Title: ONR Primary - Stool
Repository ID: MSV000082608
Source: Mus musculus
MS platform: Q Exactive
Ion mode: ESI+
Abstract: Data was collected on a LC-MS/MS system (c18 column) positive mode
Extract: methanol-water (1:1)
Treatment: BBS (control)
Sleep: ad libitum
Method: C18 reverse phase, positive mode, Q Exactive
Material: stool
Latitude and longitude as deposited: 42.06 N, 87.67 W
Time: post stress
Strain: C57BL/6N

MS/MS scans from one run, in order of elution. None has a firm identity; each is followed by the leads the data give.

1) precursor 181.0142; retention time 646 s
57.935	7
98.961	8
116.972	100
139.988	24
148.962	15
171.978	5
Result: Likely inorganic or metal-containing ion. Confidence 0.80.

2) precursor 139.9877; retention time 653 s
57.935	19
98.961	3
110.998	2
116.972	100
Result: Likely inorganic or metal-containing ion. Confidence 0.80.

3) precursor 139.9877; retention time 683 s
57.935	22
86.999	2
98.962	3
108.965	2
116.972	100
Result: Likely inorganic or metal-containing ion. Confidence 0.80.

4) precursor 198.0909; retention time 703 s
101.059	3
104.049	13	C7H6N+ (C6H6O lost)
181.065	11	C13H9O+ (NH3 lost)
198.091	100	precursor
Result: C13H12NO+; most likely C13H11NO as [M+H]+. No structure assigned. Confidence 0.82.
Ranked candidates for C13H11NO [M+H]+: phenyl benzenecarboximidate, N=C(Oc1ccccc1)c1ccccc1 (0.12) | 2-phenylbenzamide, NC(=O)c1ccccc1-c1ccccc1 (0.04) | 2-(4H-chromen-2-yl)-1H-pyrrole, C1=C(c2ccc[nH]2)Oc2ccccc2C1 (0.03) | something else (0.81)

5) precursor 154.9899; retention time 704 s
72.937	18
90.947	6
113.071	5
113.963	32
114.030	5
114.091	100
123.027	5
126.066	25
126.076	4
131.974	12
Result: Reads as iron adduct ion (FeC4H7N2O+). This scan alone may not settle the call. Confidence 0.91.

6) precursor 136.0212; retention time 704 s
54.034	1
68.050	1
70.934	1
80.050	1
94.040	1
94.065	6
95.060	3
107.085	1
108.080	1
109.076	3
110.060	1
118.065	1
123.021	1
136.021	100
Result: No annotation.

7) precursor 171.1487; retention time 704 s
55.055	6	C4H7+
55.934	3
72.045	62	C3H6NO+ (C6H13N lost)
72.937	4
83.086	18	C6H11+ (C3H8N2O lost)
86.998	3
88.883	3
89.071	100	C3H9N2O+ (C6H10 lost)
92.049	6	C6H6N+ (C3H13NO lost)
116.972	9
130.061	14
132.089	4
171.149	98	precursor
Result: C9H19N2O+; most likely C9H18N2O as [M+H]+. No structure assigned. Confidence 0.88.
Ranked candidates for C9H18N2O [M+H]+: 3-Cyclohexyl-1,1-dimethylurea, CN(C)C(=O)NC1CCCCC1 (0.22) | something else (0.78)

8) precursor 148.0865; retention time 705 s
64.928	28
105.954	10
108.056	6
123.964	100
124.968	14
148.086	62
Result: The ion is C8H10N3+. This scan alone may not settle the call. Some main peaks are unassigned, so the spectrum may be mixed.

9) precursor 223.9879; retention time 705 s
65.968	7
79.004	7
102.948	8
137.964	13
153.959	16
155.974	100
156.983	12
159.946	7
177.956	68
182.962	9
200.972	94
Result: Likely inorganic or metal-containing ion. Confidence 0.80.

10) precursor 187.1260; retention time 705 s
52.041	7
83.086	11	C6H11+
88.022	100	C3H6NS+ (C6H13N lost)
126.912	8
160.086	12
187.124	63
Result: C9H19N2S+; most likely C9H18N2S as [M+H]+. No structure assigned. Confidence 0.83.
Ranked candidates for C9H18N2S [M+H]+: CSCC(N)=NC1CCCCC1 (in silico) (0.05) | N-ethyl-4-propan-2-yl-1,3-thiazinan-2-imine, CCN=C1NC(C(C)C)CCS1 (0.05) | 3-butyl-2,3,6,7-tetrahydro-1,4-thiazepin-5-amine, CCCCC1CSCCC(N)=N1 (0.05) | something else (0.85)

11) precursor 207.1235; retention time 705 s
58.065	8	C3H8N+
83.060	15	C4H7N2+
84.044	33	C4H6NO+
115.964	100
124.087	21	C6H10N3+ (C4H5NO lost)
133.974	26
147.092	8	C9H11N2+ (CH4N2O lost)
148.087	24	C8H10N3+ (C2H5NO lost)
149.072	16	C8H9N2O+ (C2H6N2 lost)
165.113	47	C8H13N4+ (C2H2O lost)
166.097	55	C8H12N3O+ (C2H3N lost)
184.001	7
190.096	38
207.126	38	precursor
Result: Ion formula probably C10H15N4O+. Confidence 0.59.

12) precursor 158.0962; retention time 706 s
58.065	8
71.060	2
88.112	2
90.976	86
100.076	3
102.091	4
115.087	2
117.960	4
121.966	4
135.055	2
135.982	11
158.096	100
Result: Likely inorganic or metal-containing ion. This scan alone may not settle the call. Confidence 0.78.

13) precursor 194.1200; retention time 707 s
58.066	22	C3H8N+
68.943	3
107.049	4	C7H7O+ (C4H9NO lost)
124.086	3
135.044	70	C8H7O2+ (C3H9N lost)
135.091	7
135.116	5	C10H15+ (CHNO2 lost)
136.047	3
136.086	3
152.081	3
152.092	3
152.118	5
153.102	2
194.116	100	precursor
Result: C11H16NO2+; most likely C11H15NO2 as [M+H]+. No structure assigned. Confidence 0.86.

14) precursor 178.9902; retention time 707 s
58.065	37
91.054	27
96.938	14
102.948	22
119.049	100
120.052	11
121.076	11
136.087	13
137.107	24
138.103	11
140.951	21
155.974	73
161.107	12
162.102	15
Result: Likely inorganic or metal-containing ion. This scan alone may not settle the call. Confidence 0.78.

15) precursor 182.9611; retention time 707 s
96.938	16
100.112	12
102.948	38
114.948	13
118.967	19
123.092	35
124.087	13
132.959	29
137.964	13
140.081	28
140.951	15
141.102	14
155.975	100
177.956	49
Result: Likely inorganic or metal-containing ion. This scan alone may not settle the call. Confidence 0.72.
